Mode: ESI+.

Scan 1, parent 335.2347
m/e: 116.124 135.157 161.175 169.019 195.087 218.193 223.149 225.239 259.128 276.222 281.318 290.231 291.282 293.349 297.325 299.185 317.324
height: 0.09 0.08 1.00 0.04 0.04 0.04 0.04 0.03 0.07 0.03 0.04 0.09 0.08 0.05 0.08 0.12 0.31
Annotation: Best ion formula, uncertain: C19H31N2O3+. A better scan would help confirm this. Some main peaks are unassigned, so the spectrum may be mixed. RT = 194 s

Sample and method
Organism: Homo sapiens
Mass spectrometer: LTQ Orbitrap Velos
Preparation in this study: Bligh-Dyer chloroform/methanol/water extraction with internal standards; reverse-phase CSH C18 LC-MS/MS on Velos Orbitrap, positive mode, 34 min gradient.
Time: 48 h
Strain: HEK293T
Treatment: viral protein NSP12 plasmid
Material: cells
Dataset: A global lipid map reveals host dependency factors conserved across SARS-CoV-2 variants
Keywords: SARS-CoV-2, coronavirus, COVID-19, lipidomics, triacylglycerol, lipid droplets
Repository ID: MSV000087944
